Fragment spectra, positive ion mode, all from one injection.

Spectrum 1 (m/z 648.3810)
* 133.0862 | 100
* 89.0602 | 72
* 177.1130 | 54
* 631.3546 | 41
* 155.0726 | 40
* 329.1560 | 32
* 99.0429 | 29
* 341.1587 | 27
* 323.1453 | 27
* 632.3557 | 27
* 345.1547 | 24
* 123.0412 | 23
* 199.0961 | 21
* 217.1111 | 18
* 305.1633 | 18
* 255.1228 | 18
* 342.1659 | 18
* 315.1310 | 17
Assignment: Tentative composition C28H58NO15+. This scan alone may not settle the call. Estimated probability 0.83. Retention 3.9 min.
Fragment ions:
  89.0602 = C4H9O2+
  133.0862 = C6H13O3+
  155.0726 = C11H9N+•
  177.1130 = C8H17O4+
  199.0961 = C10H15O4+
  217.1111 = C13H15NO2+•
  255.1228 = C13H19O5+
  305.1633 = C17H23NO4+•
  315.1310 = C14H21NO7+•
  323.1453 = C24H19O+
  329.1560 = C23H21O2+
  341.1587 = C17H25O7+
  342.1659 = C17H26O7+•
  345.1547 = C16H25O8+
  631.3546 = C28H55O15+ (NH3 lost)

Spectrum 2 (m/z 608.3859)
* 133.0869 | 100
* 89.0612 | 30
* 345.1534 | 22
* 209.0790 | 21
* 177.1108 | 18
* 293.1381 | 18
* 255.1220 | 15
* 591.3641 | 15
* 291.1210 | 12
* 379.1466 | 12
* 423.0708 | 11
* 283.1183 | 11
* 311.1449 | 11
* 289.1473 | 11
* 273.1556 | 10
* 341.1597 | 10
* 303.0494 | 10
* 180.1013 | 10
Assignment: Likely HO-PEG13-OH, OCCOCCOCCOCCOCCOCCOCCOCCOCCOCCOCCOCCOCCO (C26H54O14, [M+NH4]+). Estimated probability 0.72. Retention 3.9 min.
Structure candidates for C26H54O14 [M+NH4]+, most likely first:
  HO-PEG13-OH, OCCOCCOCCOCCOCCOCCOCCOCCOCCOCCOCCOCCOCCO 72%
  not listed 28%
Fragment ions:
  133.0869 = C6H13O3+
  180.1013 = C10H14NO2+
  255.1220 = C13H19O5+
  283.1183 = C14H19O6+
  289.1473 = C20H19NO+•
  291.1210 = C16H19O5+
  293.1381 = C16H21O5+
  379.1466 = C12H27O13+

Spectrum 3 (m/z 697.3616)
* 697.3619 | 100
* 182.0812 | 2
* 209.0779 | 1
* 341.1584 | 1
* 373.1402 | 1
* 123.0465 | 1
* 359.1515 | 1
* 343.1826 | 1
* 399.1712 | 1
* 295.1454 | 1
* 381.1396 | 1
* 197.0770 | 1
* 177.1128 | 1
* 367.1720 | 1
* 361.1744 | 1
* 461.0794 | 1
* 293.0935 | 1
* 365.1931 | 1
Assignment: Tentative composition C30H58NaO16+. This ion alone may not settle the call. Estimated probability 0.75. Retention 4.0 min.
Fragment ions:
  177.1128 = C8H17O4+
  359.1515 = C20H23O6+
  381.1396 = C15H25O11+
  697.3619 = C30H58NaO16+ (precursor)

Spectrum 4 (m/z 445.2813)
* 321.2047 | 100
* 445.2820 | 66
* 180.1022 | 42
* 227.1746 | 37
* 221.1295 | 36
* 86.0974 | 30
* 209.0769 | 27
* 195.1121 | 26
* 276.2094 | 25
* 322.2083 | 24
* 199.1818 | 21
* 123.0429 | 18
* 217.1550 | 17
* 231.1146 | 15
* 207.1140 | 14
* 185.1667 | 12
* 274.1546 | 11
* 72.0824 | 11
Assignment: Fragments with one fitting formula: 86.0974 C5H12N+. No formula scored well. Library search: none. Retention 4.0 min.

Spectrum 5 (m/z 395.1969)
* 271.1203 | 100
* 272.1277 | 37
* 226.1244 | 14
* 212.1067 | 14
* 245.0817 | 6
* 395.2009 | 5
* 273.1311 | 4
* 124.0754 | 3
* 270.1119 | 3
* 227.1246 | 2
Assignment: Tentative composition C23H27N2O4+. Estimated probability 0.81. Retention 4.0 min.
Fragment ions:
  212.1067 = C14H14NO+
  245.0817 = C14H13O4+
  271.1203 = C16H17NO3+•
  272.1277 = C16H18NO3+

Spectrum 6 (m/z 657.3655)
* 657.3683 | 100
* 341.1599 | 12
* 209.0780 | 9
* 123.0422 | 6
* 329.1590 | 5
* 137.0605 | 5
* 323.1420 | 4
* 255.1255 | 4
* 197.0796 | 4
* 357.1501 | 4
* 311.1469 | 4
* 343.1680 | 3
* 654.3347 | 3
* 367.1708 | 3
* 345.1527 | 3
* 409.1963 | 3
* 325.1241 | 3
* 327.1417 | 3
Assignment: Likely HO-PEG14-OH, OCCOCCOCCOCCOCCOCCOCCOCCOCCOCCOCCOCCOCCOCCO (C28H58O15, [M+Na]+). This ion alone may not settle the call. Estimated probability 0.73. Retention 4.0 min.
Fragment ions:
  341.1599 = C17H25O7+
  657.3683 = C28H58NaO15+ (precursor)

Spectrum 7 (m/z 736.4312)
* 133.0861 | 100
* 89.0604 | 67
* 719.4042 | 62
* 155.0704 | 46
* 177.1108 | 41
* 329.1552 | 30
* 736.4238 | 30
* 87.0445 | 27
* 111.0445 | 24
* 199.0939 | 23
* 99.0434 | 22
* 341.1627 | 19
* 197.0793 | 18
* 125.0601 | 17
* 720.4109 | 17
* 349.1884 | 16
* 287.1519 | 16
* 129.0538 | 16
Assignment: Tentative composition C32H66NO17+. Estimated probability 0.56. Retention 4.0 min.
Fragment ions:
  87.0445 = C4H7O2+
  89.0604 = C4H9O2+
  99.0434 = C5H7O2+
  111.0445 = C6H7O2+
  125.0601 = C7H9O2+
  129.0538 = C6H9O3+
  133.0861 = C6H13O3+
  155.0704 = C8H11O3+
  287.1519 = C17H21NO3+•
  329.1552 = C23H21O2+
  341.1627 = C20H23NO4+•
  349.1884 = C19H27NO5+•
  719.4042 = C32H63O17+ (NH3 lost)

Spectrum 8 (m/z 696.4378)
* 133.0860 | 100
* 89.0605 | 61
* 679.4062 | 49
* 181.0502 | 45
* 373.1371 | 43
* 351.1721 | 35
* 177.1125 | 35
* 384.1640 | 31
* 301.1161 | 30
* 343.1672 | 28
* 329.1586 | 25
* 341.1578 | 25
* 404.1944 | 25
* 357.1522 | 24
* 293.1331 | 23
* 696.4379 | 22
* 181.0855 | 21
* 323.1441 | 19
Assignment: Tentative composition C30H66NO16+. Estimated probability 0.76. Retention 4.1 min.
Fragment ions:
  89.0605 = C4H9O2+
  133.0860 = C6H13O3+
  177.1125 = C8H17O4+
  181.0502 = C9H9O4+
  181.0855 = C10H13O3+
  293.1331 = C23H17+
  301.1161 = C13H19NO7+•
  323.1441 = C24H19O+
  329.1586 = C16H25O7+
  341.1578 = C17H25O7+
  343.1672 = C24H23O2+
  373.1371 = C16H23NO9+•
  696.4379 = C30H66NO16+ (precursor)

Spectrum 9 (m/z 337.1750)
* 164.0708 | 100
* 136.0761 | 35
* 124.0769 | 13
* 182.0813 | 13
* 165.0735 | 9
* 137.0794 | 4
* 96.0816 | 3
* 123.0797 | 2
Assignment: Tentative composition C17H25N2O5+. Estimated probability 0.54. Retention 4.1 min.
Fragment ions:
  136.0761 = C8H10NO+
  164.0708 = C9H10NO2+
  182.0813 = C9H12NO3+

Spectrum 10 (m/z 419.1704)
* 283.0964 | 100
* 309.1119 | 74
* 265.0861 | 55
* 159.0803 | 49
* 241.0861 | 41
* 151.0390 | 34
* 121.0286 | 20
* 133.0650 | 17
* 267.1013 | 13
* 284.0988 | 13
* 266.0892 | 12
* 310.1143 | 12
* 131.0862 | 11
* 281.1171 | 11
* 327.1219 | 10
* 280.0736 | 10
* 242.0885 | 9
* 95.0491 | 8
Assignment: [M+H]+ of C22H26O8; probably syringaresinol, COc1cc(C2OCC3C(c4cc(OC)c(O)c(OC)c4)OCC23)cc(OC)c1O or a near isomer. This scan alone may not settle the call. Estimated probability 0.72. Retention 4.2 min.
Structure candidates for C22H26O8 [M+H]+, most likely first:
  syringaresinol, COc1cc(C2OCC3C(c4cc(OC)c(O)c(OC)c4)OCC23)cc(OC)c1O 47%
  not listed 53%
Fragment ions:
  95.0491 = C6H7O+
  121.0286 = C7H5O2+
  131.0862 = C10H11+
  133.0650 = C9H9O+
  151.0390 = C8H7O3+
  159.0803 = C11H11O+
  241.0861 = C15H13O3+
  267.1013 = C17H15O3+
  281.1171 = C18H17O3+
  283.0964 = C17H15O4+
  309.1119 = C19H17O4+
  327.1219 = C19H19O5+ (C3H8O3 lost)

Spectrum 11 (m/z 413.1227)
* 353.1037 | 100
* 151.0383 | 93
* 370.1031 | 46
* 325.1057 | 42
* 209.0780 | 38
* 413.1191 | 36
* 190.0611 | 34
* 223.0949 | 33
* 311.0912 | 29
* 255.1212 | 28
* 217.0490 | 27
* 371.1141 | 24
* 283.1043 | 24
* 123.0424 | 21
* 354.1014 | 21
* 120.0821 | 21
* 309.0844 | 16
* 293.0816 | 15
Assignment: Losses from the precursor: C2H2O to 371.1141, C2H4O2 to 353.1037. Tentative formulas, best first: C19H21F3N2O3P+ 0.89. The first would be C19H20F3N2O3P as [M+H]+. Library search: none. Retention 4.2 min.

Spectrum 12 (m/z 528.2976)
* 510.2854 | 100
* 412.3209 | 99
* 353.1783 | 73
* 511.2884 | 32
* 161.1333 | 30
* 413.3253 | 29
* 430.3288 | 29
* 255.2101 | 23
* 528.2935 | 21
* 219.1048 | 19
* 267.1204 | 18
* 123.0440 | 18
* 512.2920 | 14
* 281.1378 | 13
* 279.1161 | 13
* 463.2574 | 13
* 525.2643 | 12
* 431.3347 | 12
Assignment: Tentative composition C27H46NO7S+. This scan alone may not settle the call. Estimated probability 0.81. Retention 4.2 min.
Fragment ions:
  161.1333 = C12H17+
  219.1048 = C10H19O3S+
  255.2101 = C19H27+
  267.1204 = C18H19S+
  279.1161 = C22H15+
  353.1783 = C19H29O4S+
  510.2854 = C27H44NO6S+ (H2O lost)
  528.2935 = C27H46NO7S+ (precursor)

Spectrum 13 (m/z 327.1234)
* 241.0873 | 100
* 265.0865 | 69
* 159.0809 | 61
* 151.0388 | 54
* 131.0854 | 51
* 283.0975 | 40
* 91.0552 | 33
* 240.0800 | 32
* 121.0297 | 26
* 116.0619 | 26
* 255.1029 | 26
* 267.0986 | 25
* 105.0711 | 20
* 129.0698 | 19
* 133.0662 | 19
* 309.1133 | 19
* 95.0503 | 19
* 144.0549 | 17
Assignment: Tentative composition C19H19O5+. Estimated probability 0.83. Retention 4.2 min.
Fragment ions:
  91.0552 = C7H7+
  116.0619 = C9H8+•
  129.0698 = C10H9+
  131.0854 = C10H11+
  151.0388 = C8H7O3+
  159.0809 = C11H11O+
  241.0873 = C15H13O3+ (C4H6O2 lost)
  255.1029 = C16H15O3+ (C3H4O2 lost)
  265.0865 = C17H13O3+ (C2H6O2 lost)
  283.0975 = C17H15O4+ (C2H4O lost)
  309.1133 = C19H17O4+ (H2O lost)

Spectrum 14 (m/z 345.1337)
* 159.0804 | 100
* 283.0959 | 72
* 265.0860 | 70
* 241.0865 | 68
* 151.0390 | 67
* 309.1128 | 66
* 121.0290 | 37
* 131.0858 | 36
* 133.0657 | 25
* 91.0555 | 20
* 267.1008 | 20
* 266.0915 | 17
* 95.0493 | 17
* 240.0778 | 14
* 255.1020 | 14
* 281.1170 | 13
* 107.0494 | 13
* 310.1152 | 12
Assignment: Reads as calcium adduct ion (CaC10H28N3O5Cl+). Estimated probability 0.64. Retention 4.2 min.

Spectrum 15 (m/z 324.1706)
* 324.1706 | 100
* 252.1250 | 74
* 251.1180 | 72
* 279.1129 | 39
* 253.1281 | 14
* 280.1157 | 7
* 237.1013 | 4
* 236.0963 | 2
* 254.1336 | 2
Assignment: Tentatively COc1ccc(-c2nc3ccc(C)cn3c2CC(=O)N(C)C)cc1 or a related isomer (C19H21N3O2, [M+H]+). Class: Azoles. Estimated probability 0.52. Retention 4.3 min.
Structure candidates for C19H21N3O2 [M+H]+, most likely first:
  COc1ccc(-c2nc3ccc(C)cn3c2CC(=O)N(C)C)cc1 13%
  Cc1ccc(-c2[nH]c3cc(=O)c(C)cn3c2CC(=O)N(C)C)cc1 6%
  Cc1ccc(-c2nc3c(O)cc(C)cn3c2CC(=O)N(C)C)cc1 5%
  not listed 76%
Fragment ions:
  237.1013 = C15H13N2O+ (C4H9NO lost)
  251.1180 = C16H15N2O+ (C3H7NO lost)
  252.1250 = C16H16N2O+•
  279.1129 = C17H15N2O2+ (C2H7N lost)
  324.1706 = C19H22N3O2+ (precursor)

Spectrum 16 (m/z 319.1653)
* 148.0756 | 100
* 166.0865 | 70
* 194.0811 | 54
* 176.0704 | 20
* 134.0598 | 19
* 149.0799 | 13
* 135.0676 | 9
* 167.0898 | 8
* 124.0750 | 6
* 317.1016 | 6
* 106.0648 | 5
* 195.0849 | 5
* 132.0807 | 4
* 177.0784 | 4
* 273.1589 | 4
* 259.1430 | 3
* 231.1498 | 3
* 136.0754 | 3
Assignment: Likely formula C17H22N2O4 ([M+H]+, ion C17H23N2O4+). Estimated probability 0.88. Retention 4.3 min.
Fragment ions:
  106.0648 = C7H8N+
  124.0750 = C7H10NO+
  132.0807 = C9H10N+
  134.0598 = C8H8NO+
  148.0756 = C9H10NO+
  166.0865 = C9H12NO2+
  176.0704 = C10H10NO2+
  194.0811 = C10H12NO3+

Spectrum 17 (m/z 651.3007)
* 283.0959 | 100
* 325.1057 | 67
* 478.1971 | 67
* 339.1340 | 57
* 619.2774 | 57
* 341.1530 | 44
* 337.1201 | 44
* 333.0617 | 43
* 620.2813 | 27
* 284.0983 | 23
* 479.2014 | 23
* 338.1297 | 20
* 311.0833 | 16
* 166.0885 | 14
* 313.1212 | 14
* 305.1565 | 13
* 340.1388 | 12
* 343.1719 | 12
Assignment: Likely formula C34H42N4O9 ([M+H]+, ion C34H43N4O9+). Class: Tetrapyrroles and derivatives. This scan alone may not settle the call. Estimated probability 0.83. Retention 4.3 min.
Structure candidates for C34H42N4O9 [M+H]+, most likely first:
  COC(=O)C1C(=O)c2c([nH]c(CC3NC(=O)C(C)=C3CCO)c2C)C1c1[nH]c(CC2NC(=O)C(CCO)=C2C)c(C)c1CCC(=O)O (in silico) 14%
  not listed 86%
Fragment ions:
  283.0959 = C17H15O4+
  337.1201 = C19H17N2O4+
  338.1297 = C22H16N3O+
  339.1340 = C19H19N2O4+
  341.1530 = C24H21O2+
  343.1719 = C12H27N2O9+
  478.1971 = C26H28N3O6+
  619.2774 = C33H39N4O8+ (CH4O lost)

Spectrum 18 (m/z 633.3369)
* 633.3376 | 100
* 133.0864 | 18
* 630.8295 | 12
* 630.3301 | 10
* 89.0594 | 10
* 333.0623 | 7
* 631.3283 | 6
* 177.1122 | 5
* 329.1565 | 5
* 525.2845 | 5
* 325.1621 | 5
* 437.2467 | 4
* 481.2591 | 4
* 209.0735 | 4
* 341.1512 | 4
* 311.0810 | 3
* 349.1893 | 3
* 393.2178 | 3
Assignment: Fragments with one fitting formula: 133.0864 C6H13O3+, 89.0594 C4H9O2+. No formula scored well. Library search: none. Retention 4.4 min.

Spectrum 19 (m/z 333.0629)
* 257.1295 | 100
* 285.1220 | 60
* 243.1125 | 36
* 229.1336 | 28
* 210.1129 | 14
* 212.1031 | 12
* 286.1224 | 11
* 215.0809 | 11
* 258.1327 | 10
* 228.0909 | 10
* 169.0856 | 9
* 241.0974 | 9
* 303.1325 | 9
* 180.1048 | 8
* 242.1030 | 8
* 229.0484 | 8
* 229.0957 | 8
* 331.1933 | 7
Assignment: Ion formula C12H14N4NaO4S+; adduct and structure open. This ion alone may not settle the call. Some main peaks are unassigned, so the spectrum may be mixed. Retention 4.4 min.

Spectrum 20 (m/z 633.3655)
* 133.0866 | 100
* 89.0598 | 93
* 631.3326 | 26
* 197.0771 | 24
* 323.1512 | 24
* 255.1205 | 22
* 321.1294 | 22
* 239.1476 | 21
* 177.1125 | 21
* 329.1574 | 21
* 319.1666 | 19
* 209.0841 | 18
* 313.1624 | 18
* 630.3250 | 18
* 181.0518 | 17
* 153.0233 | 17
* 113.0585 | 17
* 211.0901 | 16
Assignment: Fragments with one fitting formula: 133.0866 C6H13O3+, 89.0598 C4H9O2+. No formula scored well. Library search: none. Retention 4.4 min.

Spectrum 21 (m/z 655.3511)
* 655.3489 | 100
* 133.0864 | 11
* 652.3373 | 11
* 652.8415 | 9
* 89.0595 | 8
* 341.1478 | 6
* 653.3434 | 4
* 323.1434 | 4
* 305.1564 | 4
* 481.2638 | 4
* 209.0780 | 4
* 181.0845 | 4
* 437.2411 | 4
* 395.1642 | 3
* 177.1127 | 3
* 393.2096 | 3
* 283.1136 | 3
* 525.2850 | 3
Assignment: Fragments with one fitting formula: 133.0864 C6H13O3+, 89.0595 C4H9O2+. No formula scored well. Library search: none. Retention 4.4 min.

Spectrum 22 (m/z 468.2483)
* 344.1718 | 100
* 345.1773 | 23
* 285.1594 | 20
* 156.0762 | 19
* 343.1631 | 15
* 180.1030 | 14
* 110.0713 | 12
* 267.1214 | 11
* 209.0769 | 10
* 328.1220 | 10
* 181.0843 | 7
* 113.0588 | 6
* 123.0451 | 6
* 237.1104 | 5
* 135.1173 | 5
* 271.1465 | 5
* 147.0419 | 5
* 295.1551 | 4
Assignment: Fragments with one fitting formula: 156.0762 C6H10N3O2+, 135.1173 C10H15+. No formula scored well. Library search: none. Retention 4.5 min.

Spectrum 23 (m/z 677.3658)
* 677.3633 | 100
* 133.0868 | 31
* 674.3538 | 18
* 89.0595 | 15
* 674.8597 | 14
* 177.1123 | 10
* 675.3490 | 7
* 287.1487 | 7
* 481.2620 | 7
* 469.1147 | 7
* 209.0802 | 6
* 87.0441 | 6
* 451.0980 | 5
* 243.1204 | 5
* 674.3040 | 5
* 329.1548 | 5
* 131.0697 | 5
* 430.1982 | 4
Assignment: Fragments with one fitting formula: 133.0868 C6H13O3+, 89.0595 C4H9O2+, 87.0441 C4H7O2+. No formula scored well. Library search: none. Retention 4.5 min.

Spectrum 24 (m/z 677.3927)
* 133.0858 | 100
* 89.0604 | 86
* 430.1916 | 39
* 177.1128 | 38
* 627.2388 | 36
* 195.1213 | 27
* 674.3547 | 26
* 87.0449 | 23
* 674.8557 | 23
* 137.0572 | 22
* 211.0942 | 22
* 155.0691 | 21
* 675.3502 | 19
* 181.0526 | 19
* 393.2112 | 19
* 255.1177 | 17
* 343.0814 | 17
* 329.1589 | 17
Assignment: Fragments with one fitting formula: 89.0604 C4H9O2+, 87.0449 C4H7O2+. No formula scored well. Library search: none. Retention 4.5 min.

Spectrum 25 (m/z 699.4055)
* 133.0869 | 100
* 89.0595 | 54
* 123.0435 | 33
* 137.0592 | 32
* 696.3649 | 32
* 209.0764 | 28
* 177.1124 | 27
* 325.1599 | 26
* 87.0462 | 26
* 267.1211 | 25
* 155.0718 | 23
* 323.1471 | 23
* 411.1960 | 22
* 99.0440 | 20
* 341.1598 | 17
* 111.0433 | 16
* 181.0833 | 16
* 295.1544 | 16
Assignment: Fragments with one fitting formula: 133.0869 C6H13O3+, 89.0595 C4H9O2+. No formula scored well. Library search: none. Retention 4.5 min.

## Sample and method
Source given for the study: Homo sapiens
MS platform: maXis
Preparation in this study: Ethanol extraction of food, fecal and plasma samples; C18 reversed-phase UHPLC, positive polarity, Bruker maXis Impact qTOF LC-MS/MS.
Method: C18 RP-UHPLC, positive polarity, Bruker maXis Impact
Extract: ethanol
Project: CIAO C18-LC-MS/MS Positive Polarity
MassIVE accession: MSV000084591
